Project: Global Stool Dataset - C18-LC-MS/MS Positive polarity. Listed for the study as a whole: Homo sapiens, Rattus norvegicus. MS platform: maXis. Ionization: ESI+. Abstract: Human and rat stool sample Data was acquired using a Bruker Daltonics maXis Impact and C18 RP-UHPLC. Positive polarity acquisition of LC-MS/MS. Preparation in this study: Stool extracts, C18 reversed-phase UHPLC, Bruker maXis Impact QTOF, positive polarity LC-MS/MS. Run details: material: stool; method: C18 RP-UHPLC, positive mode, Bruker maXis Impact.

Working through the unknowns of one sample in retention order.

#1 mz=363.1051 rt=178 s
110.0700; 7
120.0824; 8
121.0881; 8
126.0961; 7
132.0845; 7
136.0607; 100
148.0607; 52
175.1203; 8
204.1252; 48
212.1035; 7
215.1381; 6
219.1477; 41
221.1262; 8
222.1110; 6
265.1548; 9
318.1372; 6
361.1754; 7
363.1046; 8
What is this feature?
The ion is C16H20NaO8+. This ion alone may not settle the call. Much of the strong signal is not assigned to this ion.

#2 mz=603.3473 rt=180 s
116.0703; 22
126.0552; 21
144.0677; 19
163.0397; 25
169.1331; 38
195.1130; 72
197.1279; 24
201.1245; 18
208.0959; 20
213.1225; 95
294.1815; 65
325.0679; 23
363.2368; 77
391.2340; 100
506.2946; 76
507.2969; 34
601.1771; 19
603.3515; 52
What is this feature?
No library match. Formula: undetermined. By mass alone: 126.0552 C6H8NO2+, 116.0703 C5H10NO2+.

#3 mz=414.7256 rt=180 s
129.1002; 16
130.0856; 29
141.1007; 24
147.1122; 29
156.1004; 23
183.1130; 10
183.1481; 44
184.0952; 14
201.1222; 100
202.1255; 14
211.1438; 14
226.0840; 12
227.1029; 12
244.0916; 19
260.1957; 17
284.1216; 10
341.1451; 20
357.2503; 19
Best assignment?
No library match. Formula: undetermined. By mass alone: 147.1122 C6H15N2O2+.

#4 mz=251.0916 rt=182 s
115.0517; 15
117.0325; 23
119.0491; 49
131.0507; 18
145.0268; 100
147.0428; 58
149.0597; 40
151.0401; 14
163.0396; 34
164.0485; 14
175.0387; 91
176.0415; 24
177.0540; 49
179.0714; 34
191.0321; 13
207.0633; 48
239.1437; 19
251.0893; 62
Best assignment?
The ion is C13H15O5+.

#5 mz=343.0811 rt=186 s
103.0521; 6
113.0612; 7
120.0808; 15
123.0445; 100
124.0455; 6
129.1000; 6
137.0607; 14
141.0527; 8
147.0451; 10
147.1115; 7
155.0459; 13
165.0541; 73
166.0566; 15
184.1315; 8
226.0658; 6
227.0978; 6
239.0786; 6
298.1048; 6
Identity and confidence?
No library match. Formula: undetermined. By mass alone: 147.1115 C6H15N2O2+, 123.0445 C7H7O2+, 120.0808 C8H10N+.

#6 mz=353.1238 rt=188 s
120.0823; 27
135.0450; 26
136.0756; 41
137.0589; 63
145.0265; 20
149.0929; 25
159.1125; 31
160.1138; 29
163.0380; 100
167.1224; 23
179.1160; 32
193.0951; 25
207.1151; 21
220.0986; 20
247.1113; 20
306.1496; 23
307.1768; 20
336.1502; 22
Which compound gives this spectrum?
Tentative composition C18H17N4O4+.

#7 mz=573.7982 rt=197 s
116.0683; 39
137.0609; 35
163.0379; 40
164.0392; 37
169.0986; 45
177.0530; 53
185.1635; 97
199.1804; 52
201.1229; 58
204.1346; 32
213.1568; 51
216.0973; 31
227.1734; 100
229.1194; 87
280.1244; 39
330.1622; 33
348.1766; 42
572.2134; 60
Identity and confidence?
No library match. Formula: undetermined.

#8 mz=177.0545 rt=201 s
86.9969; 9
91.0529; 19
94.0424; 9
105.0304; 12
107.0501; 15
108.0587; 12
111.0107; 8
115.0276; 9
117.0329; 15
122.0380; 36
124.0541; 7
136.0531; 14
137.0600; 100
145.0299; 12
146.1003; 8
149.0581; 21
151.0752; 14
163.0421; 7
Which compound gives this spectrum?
The ion is C10H9O3+. Possibly formed in the source.

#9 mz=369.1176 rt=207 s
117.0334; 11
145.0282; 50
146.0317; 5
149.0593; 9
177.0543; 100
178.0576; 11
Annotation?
[M+H]+ of C17H20O9; best candidate, uncertain: 3-O-Feruloylquinic acid, COc1cc(C=CC(=O)OC2CC(O)(C(=O)O)CC(O)C2O)ccc1O.
Structure candidates for C17H20O9 [M+H]+, most likely first: 69% 3-O-Feruloylquinic acid, COc1cc(C=CC(=O)OC2CC(O)(C(=O)O)CC(O)C2O)ccc1O; 8% COc1ccc(C=CC(=O)OC2CC(O)(C(=O)O)CC(O)C2O)cc1O; 4% 4-Feruloylquinic acid, COc1cc(C=CC(=O)OC2C(O)CC(O)(C(=O)O)CC2O)ccc1O; 19% none of these

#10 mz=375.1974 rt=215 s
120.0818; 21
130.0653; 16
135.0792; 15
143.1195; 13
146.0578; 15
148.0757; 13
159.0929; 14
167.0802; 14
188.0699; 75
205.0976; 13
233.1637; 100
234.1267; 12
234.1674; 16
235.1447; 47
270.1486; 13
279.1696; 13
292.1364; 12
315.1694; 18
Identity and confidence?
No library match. Formula: undetermined. By mass alone: 130.0653 C9H8N+. Often a marker: 130.0653 (indole methylene); isomers are possible.

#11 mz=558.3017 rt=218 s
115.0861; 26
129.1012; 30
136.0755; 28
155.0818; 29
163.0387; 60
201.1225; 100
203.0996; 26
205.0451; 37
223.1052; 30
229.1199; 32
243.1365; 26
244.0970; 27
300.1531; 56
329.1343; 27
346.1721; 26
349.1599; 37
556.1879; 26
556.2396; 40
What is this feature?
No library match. Formula: undetermined. By mass alone: 115.0861 C5H11N2O+.

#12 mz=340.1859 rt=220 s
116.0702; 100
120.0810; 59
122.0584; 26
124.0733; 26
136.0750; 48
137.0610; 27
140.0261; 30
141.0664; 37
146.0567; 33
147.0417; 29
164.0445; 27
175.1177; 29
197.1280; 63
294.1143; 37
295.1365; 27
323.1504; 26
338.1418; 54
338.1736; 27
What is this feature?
Tentative composition C16H26N3O5+. This ion alone may not settle the call.

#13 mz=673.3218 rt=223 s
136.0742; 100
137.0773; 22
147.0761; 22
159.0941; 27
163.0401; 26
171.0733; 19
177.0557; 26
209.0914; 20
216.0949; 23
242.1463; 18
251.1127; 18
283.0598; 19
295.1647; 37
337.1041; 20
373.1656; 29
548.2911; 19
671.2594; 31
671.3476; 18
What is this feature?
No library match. Formula: undetermined. By mass alone: 147.0761 C5H11N2O3+.

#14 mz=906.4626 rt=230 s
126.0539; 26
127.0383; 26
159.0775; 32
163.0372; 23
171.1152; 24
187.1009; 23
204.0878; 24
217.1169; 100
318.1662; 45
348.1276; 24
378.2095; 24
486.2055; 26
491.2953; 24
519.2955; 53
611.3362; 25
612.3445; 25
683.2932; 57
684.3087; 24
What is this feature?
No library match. Formula: undetermined.

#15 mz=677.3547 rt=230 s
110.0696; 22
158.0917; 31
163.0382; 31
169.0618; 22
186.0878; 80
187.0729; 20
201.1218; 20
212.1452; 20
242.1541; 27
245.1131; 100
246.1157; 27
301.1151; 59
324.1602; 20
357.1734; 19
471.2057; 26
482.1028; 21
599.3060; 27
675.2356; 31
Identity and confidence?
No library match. Formula: undetermined. Neutral losses: C6H6 to 599.3060. By mass alone: 158.0917 C6H12N3O2+.
